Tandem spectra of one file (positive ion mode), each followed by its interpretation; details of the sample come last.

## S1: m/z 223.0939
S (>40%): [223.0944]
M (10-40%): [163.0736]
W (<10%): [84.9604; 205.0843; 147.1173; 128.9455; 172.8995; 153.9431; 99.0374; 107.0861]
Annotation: Tentatively 3-[(2-amino-9H-purin-6-yl)amino]propanoic acid, Nc1nc(NCCC(=O)O)c2nc[nH]c2n1 (C8H10N6O2, [M+H]+).

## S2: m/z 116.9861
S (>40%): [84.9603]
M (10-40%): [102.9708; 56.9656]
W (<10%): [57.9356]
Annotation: Reads as inorganic or metal-containing ion. Confidence 0.80.

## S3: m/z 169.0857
S (>40%): [109.0652 [C7H9O+]; 123.0808 [C8H11O+]]
M (10-40%): [81.0706 [C6H9+]; 111.0445 [C6H7O2+]; 169.0862 [C9H13O3+ precursor]; 127.0757 [C7H11O2+]; 84.9603]
W (<10%): [159.0133; 130.9820; 56.9656; 95.0861 [C7H11+]; 69.0342 [C4H5O+]; 151.0757 [C9H11O2+]; 141.0911 [C8H13O2+]; 144.9975; 116.9667; 79.0549; 141.0542]
Annotation: Likely formula C9H12O3 ([M+H]+, ion C9H13O3+). Confidence 0.90.
Possible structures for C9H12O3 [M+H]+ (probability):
0.18 3-methyl-2-(3-oxobutyl)-2H-furan-5-one, CC(=O)CCC1OC(=O)C=C1C
0.14 3,5-dimethyl-5-(2-oxopropyl)furan-2-one, CC(=O)CC1(C)C=C(C)C(=O)O1
0.07 CC(=O)CCC1=C(C)COC1=O (in silico)
0.03 CC(=O)CC1OC(=O)C(C)=C1C (in silico)
0.58 not listed

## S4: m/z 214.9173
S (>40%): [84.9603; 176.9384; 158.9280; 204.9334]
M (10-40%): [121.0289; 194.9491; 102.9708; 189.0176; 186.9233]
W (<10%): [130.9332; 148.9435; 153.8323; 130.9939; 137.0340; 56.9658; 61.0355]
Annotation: Reads as inorganic or metal-containing ion. Confidence 0.80.

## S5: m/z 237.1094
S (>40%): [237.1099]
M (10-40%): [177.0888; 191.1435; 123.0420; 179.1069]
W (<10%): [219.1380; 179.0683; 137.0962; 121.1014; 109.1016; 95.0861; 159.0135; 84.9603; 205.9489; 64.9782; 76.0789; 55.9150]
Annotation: Neutral losses: C2H4O2 to 177.0888. Small ions: 121.1014 C9H13+, 109.1016 C8H13+, 95.0861 C7H11+. No confident formula. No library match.

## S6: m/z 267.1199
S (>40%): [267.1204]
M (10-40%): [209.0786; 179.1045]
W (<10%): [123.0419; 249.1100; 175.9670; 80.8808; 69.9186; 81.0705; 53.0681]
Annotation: Neutral losses: H2O to 249.1100. Small ions: 81.0705 C6H9+. No confident formula. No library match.

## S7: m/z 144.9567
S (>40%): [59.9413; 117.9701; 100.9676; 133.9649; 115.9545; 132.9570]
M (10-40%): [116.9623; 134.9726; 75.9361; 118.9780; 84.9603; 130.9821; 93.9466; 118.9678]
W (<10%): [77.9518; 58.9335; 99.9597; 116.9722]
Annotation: Reads as inorganic or metal-containing ion. Confidence 0.80.

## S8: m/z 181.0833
S (>40%): [123.0420 [C5H8NaO2+]; 181.0837 [C8H14NaO3+ precursor]]
M (10-40%): [159.0133; 84.9603; 123.0807 [C8H11O+]]
W (<10%): [149.0235; 121.1015; 158.0170; 139.0754; 130.9820; 107.0860; 163.0385; 168.9567; 163.1115; 162.8899; 56.9656]
Annotation: Ion formula probably C8H14NaO3+. Confidence 0.87.
Possible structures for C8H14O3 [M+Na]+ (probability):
0.27 1-hydroxypropyl 2-methylbut-2-enoate, CC=C(C)C(=O)OC(O)CC
0.09 4-hydroxy-4-methylheptane-2,6-dione, CC(=O)CC(C)(O)CC(C)=O
0.07 1-hydroxypropyl 3-methylbut-2-enoate, CCC(O)OC(=O)C=C(C)C
0.06 6-hydroxy-6-methylheptane-2,4-dione, CC(=O)CC(=O)CC(C)(C)O
0.51 not listed

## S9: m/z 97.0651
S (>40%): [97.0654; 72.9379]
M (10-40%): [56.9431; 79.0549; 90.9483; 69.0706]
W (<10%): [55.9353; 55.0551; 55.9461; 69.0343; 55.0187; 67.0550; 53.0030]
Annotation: Ion formula probably C6H9O+. This spectrum alone may not be enough to confirm it.

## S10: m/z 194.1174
S (>40%): [194.1178 [C11H16NO2+ precursor]; 135.0443 [C8H7O2+]]
M (10-40%): [84.9604; 58.0660 [C3H8N+]]
W (<10%): [102.9709; 107.0496 [C7H7O+]; 120.9811; 64.9782]
Annotation: Tentatively (4-carboxyphenyl)methyl-trimethylazanium, C[N+](C)(C)Cc1ccc(C(=O)O)cc1 (C11H16NO2, [M]+). Confidence 0.53.
Possible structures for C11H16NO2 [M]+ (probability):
0.53 (4-carboxyphenyl)methyl-trimethylazanium, C[N+](C)(C)Cc1ccc(C(=O)O)cc1
0.05 (3-carboxyphenyl)methyl-trimethylazanium, C[N+](C)(C)Cc1cccc(C(=O)O)c1
0.42 not listed

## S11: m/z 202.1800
S (>40%): [202.1803 [C11H24NO2+ precursor]; 102.0918 [C5H12NO+]]
M (10-40%): [62.0609 [C2H8NO+]]
W (<10%): [123.1171 [C9H15+]; 84.9602; 85.0654 [C5H9O+]; 163.0349; 57.0707 [C4H9+]; 119.0382; 175.9296]
Annotation: [M+H]+ of C11H23NO2, probably 4-Hydroxy-1-(2-hydroxyethyl)-2,2,6,6-tetramethylpiperidine, CC1(C)CC(O)CC(C)(C)N1CCO. Class: Piperidines. Confidence 0.78.
Possible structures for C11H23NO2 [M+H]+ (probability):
0.78 4-Hydroxy-1-(2-hydroxyethyl)-2,2,6,6-tetramethylpiperidine, CC1(C)CC(O)CC(C)(C)N1CCO
0.04 1-(2-hydroxyethyl)-2,2,5,6-tetramethylpiperidin-4-ol, CC1C(O)CC(C)(C)N(CCO)C1C
0.04 1-(2-hydroxyethyl)-2,2,5,5-tetramethylpiperidin-4-ol, CC1(C)CN(CCO)C(C)(C)CC1O
0.14 not listed

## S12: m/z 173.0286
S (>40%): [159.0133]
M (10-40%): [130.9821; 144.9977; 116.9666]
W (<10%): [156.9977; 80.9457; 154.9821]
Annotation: Probably not a sample metabolite as such: magnesium adduct ion, MgC4H6N4ONa+. Confidence 0.83.

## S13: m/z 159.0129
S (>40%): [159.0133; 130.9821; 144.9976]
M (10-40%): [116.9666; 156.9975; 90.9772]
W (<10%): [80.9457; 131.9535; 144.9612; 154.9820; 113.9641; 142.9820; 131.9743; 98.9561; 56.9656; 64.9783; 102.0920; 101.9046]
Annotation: Reads as inorganic or metal-containing ion. Confidence 0.80.

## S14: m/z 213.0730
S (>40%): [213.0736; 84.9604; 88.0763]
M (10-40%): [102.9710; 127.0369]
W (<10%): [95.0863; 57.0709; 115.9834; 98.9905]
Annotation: No confident formula. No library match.

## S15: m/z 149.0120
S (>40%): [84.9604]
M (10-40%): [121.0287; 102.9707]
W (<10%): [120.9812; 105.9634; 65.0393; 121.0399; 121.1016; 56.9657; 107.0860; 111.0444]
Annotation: Neutral losses: C2H6O to 102.9707. No confident formula. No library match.

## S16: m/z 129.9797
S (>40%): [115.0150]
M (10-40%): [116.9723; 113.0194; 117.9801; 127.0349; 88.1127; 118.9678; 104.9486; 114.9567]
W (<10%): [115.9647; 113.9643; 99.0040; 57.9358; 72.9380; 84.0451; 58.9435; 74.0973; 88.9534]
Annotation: Reads as inorganic or metal-containing ion. Confidence 0.80.

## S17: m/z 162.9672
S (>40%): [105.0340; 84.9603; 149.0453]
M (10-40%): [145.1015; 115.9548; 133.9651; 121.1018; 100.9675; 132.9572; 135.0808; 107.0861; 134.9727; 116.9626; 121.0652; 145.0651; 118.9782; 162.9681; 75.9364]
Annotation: Reads as inorganic or metal-containing ion. Confidence 0.80.

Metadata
Instrument: Q Exactive
Preparation in this study: Chemical standards in 96-well plate, positive mode MS/MS on a Q Exactive.
Study design: A dataset of chemical standards run on a 96-well plate to build MS/MS spectra for a GNPS reference library. Each well holds a different standard, so there is no experimental comparison.
This injection: run type: standard; method: positive mode, Q Exactive
Dataset: MSMS-Chooser - GNPS00003
